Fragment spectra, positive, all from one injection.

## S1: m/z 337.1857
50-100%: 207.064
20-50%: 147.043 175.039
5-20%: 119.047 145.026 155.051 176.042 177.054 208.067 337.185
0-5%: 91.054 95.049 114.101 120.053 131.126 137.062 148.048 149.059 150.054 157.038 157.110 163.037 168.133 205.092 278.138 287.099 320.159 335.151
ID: Tentatively Sinapoylagmatine, COc1cc(C=CC(=O)NCCCCN=C(N)N)cc(OC)c1O (C16H24N4O4, [M+H]+). Class: Cinnamic acids and derivatives. (p = 0.53). RT = 3.3 min.
Annotated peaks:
  119.047 C6H5N3+•
  147.043 C9H7O2+ loss of C7H18N4O2
  150.054 C8H8NO2+ loss of C8H17N3O2
  175.039 C10H7O3+ loss of C6H18N4O
  177.054 C10H9O3+ loss of C6H16N4O
  207.064 C11H11O4+ loss of C5H14N4
  337.185 C16H25N4O4+ precursor
Possible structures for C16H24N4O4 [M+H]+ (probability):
  0.53 Sinapoylagmatine, COc1cc(C=CC(=O)NCCCCN=C(N)N)cc(OC)c1O
  0.47 something else

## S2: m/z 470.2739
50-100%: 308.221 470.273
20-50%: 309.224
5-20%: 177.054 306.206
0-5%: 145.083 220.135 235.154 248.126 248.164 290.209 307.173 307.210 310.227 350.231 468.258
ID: Ion C24H40NO8+, likely [M+H]+ of C24H39NO8; structure open. (p = 0.76). RT = 3.0 min.
Annotated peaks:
  177.054 C10H9O3+
  308.221 C18H30NO3+ loss of C6H10O5
  470.273 C24H40NO8+ precursor

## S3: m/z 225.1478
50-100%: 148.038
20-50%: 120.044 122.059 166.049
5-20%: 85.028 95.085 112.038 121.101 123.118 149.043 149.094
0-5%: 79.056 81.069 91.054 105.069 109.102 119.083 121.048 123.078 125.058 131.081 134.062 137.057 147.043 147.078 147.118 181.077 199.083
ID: Best ion formula, uncertain: C13H21O3+. The call may need more than this one scan. Much of the strong signal is not assigned to this ion. RT = 3.2 min

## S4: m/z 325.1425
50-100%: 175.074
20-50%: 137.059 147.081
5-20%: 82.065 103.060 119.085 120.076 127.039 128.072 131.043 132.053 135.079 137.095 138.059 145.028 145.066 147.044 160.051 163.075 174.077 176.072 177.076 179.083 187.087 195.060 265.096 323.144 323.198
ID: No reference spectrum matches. No formula scored well. Low-mass fragments fit 137.095 C9H13O+, 127.039 C6H7O3+, 119.085 C9H11+, 82.065 C5H8N+. RT = 3.7 min

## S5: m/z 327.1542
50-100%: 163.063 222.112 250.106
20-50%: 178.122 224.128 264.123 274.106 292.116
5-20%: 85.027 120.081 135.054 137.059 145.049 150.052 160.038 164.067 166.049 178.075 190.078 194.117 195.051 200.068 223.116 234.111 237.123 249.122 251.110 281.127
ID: Ion C15H23N2O6+, likely [M+H]+ of C15H22N2O6; structure open. (p = 0.72). RT = 3.6 min.
Annotated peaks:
  85.027 C4H5O2+
  135.054 C7H7N2O+ loss of C8H16O5
  137.059 C8H9O2+ loss of C7H14N2O4
  145.049 C6H9O4+ loss of C9H14N2O2
  160.038 C9H6NO2+ loss of C6H17NO4
  166.049 C8H8NO3+ loss of C7H15NO3
  178.122 C11H16NO+ loss of C4H7NO5
  194.117 C11H16NO2+ loss of C4H7NO4
  195.051 C9H9NO4+•
  234.111 C13H16NO3+ loss of C2H7NO3
  237.123 C12H17N2O3+ loss of C3H6O3
  249.122 C13H17N2O3+ loss of C2H6O3
  250.106 C13H16NO4+ loss of C2H7NO2
  264.123 C14H18NO4+ loss of CH5NO2
  274.106 C15H16NO4+ loss of 2 H2O + NH3
  292.116 C15H18NO5+ loss of H2O + NH3

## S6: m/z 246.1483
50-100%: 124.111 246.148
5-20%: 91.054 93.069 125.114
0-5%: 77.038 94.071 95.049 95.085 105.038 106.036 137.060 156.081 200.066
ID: Tentatively 3beta-Benzoyloxytropane, CN1C2CCC1CC(OC(=O)c1ccccc1)C2 (C15H19NO2, [M+H]+). Class: Benzene and substituted derivatives. (p = 0.65). RT = 3.7 min.
Annotated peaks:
  91.054 C7H7+ loss of C8H13NO2
  93.069 C7H9+ loss of C8H11NO2
  124.111 C8H14N+ loss of C7H6O2
  246.148 C15H20NO2+ precursor
Possible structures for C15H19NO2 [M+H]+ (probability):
  0.65 3beta-Benzoyloxytropane, CN1C2CCC1CC(OC(=O)c1ccccc1)C2
  0.35 something else

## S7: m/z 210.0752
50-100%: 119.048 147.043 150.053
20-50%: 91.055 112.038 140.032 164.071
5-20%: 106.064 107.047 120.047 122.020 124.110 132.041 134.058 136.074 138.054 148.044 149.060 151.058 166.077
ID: Composition C10H12NO4+; not identified further. This scan alone may not settle the call. RT = 2.8 min

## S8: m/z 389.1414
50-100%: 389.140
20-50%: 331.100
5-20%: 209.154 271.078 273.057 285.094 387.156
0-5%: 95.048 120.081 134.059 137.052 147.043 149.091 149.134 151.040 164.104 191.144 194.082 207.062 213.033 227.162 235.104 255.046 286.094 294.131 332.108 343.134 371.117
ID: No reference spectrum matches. No formula scored well. Low-mass fragments fit 149.091 C5H13N2O3+, 120.081 C8H10N+. RT = 3.1 min

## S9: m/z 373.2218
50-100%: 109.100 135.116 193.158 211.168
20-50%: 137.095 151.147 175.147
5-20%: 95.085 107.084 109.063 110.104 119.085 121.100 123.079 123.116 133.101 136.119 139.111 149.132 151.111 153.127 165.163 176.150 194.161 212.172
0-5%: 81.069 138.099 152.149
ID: Ion C19H33O7+, likely [M+H]+ of C19H32O7; structure open. Class: Fatty Acyls. (p = 0.98). RT = 4.1 min.
Annotated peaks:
  95.085 C7H11+
  107.084 C8H11+
  109.063 C7H9O+
  109.100 C8H13+
  119.085 C9H11+
  121.100 C9H13+
  123.079 C8H11O+
  123.116 C9H15+
  133.101 C10H13+
  135.116 C10H15+
  137.095 C9H13O+
  139.111 C9H15O+
  149.132 C11H17+
  151.111 C10H15O+
  151.147 C11H19+
  153.127 C10H17O+
  165.163 C12H21+
  175.147 C13H19+ loss of C6H14O7
  193.158 C13H21O+ loss of C6H12O6
  211.168 C13H23O2+ loss of C6H10O5
Possible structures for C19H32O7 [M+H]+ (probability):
  0.12 CC1=CC(=O)CC(C)(C)C1CCC(C)OC1OC(CO)C(O)C(O)C1O
  0.88 something else

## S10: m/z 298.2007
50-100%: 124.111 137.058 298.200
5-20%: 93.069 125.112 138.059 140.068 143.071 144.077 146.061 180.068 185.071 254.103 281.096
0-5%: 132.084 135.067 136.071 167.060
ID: Best ion formula, uncertain: C16H28NO4+. (p = 0.61). RT = 3.6 min.
Annotated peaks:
  93.069 C7H9+
  124.111 C8H14N+ loss of C8H14O4
  137.058 C8H9O2+ loss of C8H19NO2
  298.200 C16H28NO4+ precursor

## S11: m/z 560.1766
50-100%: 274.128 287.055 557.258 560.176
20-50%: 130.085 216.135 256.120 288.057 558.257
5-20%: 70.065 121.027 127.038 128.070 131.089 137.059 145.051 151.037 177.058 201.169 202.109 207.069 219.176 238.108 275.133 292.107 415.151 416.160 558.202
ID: Best ion formula, uncertain: C27H30NO12+. This scan alone may not settle the call. (p = 0.72). RT = 3.9 min.
Annotated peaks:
  70.065 C4H8N+
  121.027 C7H5O2+
  127.038 C6H7O3+
  128.070 C6H10NO2+
  130.085 C6H12NO2+
  137.059 C8H9O2+
  145.051 C9H7NO+•
  274.128 C12H20NO6+
  415.151 C26H23O5+ loss of CH7NO7
  416.160 C26H24O5+•
  560.176 C27H30NO12+ precursor

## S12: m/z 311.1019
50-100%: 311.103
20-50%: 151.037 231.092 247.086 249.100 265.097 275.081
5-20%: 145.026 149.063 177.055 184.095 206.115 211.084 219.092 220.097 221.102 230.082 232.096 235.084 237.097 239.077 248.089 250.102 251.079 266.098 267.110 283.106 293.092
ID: Ion C17H15N2O4+, likely [M+H]+ of C17H14N2O4; structure open. RT = 3.6 min

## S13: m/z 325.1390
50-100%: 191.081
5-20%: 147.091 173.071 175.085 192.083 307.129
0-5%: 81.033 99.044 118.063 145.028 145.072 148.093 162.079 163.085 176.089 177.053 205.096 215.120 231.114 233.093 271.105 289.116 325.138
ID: Likely Quinoxalinedione + 2Methyl +, Cc1cc2[nH]c(=O)c(=O)n(CC(O)C(O)C(O)CO)c2cc1C (C15H20N2O6, [M+H]+). Class: Diazanaphthalenes. (p = 0.79). RT = 3.2 min.
Annotated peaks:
  147.091 C9H11N2+ loss of C6H10O6
  173.071 C10H9N2O+ loss of C5H12O5
  175.085 C10H11N2O+ loss of C5H10O5
  191.081 C10H11N2O2+ (piece *n1c(=O)c(=O)[nH]c2cc(C)c(C)cc21)
  325.138 C15H21N2O6+ precursor
Possible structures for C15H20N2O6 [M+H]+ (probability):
  0.79 Quinoxalinedione + 2Methyl +, Cc1cc2[nH]c(=O)c(=O)n(CC(O)C(O)C(O)CO)c2cc1C
  0.05 Cc1cc2[nH]c(=O)c(=O)[nH]c2c(CC(O)C(O)C(O)CO)c1C
  0.16 something else

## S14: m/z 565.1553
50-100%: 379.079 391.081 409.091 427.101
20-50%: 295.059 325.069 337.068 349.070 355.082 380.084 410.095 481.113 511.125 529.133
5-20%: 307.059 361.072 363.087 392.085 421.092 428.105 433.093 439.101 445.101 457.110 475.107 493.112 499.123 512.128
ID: Composition C26H29O14+; not identified further. This scan alone may not settle the call. RT = 3.5 min

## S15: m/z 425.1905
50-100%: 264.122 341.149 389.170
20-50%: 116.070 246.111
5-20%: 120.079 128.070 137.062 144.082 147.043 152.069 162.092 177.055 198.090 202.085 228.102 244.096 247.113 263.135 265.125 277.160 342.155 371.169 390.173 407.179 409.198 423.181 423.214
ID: Best ion formula, uncertain: C20H29N2O8+. (p = 0.68). RT = 3.1 min.
Annotated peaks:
  116.070 C5H10NO2+
  128.070 C6H10NO2+
  147.043 C9H7O2+
  152.069 C8H10NO2+
  198.090 C13H12NO+
  202.085 C12H12NO2+
  244.096 C14H14NO3+ loss of C6H15NO5
  246.111 C14H16NO3+ loss of C6H13NO5
  264.122 C14H18NO4+ loss of C6H11NO4
  341.149 C19H21N2O4+ loss of CH8O4
  371.169 C18H27O8+ loss of C2H2N2
  389.170 C20H25N2O6+ loss of 2 H2O
  407.179 C20H27N2O7+ loss of H2O
Possible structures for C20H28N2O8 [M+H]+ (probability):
  0.17 O=C(CNC(Cc1ccccc1)C(=O)N1CCCC1C(=O)O)C(O)C(O)C(O)CO (in silico)
  0.83 something else

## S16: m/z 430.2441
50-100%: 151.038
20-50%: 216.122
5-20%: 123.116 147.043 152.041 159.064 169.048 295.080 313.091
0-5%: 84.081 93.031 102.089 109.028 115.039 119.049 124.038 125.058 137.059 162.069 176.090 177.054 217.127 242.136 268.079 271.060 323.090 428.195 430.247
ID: Likely COC(=O)CCC(=O)OCCN1C(C)(C)CC(OC(=O)CCC(=O)OC)CC1(C)C (C21H35NO8, [M+H]+). This scan alone may not settle the call. (p = 0.73). RT = 3.9 min.
Annotated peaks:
  115.039 C5H7O3+ (piece *C(=O)CCC(=O)OC)
  123.116 C9H15+
  147.043 C9H7O2+
  151.038 C8H7O3+
  159.064 C7H11O4+ (piece *CCOC(=O)CCC(=O)OC)
  169.048 C8H9O4+
  216.122 C10H18NO4+
Possible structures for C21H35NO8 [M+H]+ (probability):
  0.73 COC(=O)CCC(=O)OCCN1C(C)(C)CC(OC(=O)CCC(=O)OC)CC1(C)C
  0.27 something else

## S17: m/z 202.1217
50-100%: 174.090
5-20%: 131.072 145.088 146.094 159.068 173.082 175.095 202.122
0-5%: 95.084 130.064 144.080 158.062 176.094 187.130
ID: Tentatively 6-ethoxy-2,4-dimethylquinoline, CCOc1ccc2nc(C)cc(C)c2c1 or a related isomer (C13H15NO, [M+H]+). Class: Quinolines and derivatives. (p = 0.50). RT = 3.8 min.
Annotated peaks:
  145.088 C10H11N+•
  174.090 C11H12NO+ loss of C2H4
  202.122 C13H16NO+ precursor
Possible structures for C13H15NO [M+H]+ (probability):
  0.47 6-ethoxy-2,4-dimethylquinoline, CCOc1ccc2nc(C)cc(C)c2c1
  0.53 something else

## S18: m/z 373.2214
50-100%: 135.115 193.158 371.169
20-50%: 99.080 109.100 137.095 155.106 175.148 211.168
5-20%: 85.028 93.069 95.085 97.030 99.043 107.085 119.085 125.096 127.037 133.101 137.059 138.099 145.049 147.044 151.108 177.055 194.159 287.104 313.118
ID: Ion C19H33O7+, likely [M+H]+ of C19H32O7; structure open. (p = 0.77). RT = 3.5 min.
Annotated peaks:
  85.028 C4H5O2+
  93.069 C7H9+
  95.085 C7H11+
  99.043 C5H7O2+
  99.080 C6H11O+
  107.085 C8H11+
  109.100 C8H13+
  119.085 C9H11+
  125.096 C8H13O+
  127.037 C6H7O3+
  133.101 C10H13+
  137.059 C8H9O2+
  137.095 C9H13O+
  145.049 C6H9O4+
  155.106 C9H15O2+
  175.148 C13H19+ loss of C6H14O7
  193.158 C13H21O+ loss of C6H12O6
  211.168 C13H23O2+ loss of C6H10O5

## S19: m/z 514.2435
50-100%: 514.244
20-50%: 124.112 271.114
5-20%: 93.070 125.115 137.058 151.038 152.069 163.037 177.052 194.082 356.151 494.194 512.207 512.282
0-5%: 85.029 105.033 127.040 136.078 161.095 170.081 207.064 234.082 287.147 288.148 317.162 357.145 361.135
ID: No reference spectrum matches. No formula scored well. Low-mass fragments fit 124.112 C8H14N+. RT = 3.8 min

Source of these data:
Source given for the study: food metagenome
Mass spectrometer: maXis
Study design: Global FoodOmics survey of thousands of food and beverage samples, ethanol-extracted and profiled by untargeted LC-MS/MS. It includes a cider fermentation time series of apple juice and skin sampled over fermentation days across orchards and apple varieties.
Extract: ethanol-water
Method: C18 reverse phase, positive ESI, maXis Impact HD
Material: food
Study: GFOP - Food - Plate1-26;28
Keywords: Food, Global FoodOmics, GFOP, Beverage
MassIVE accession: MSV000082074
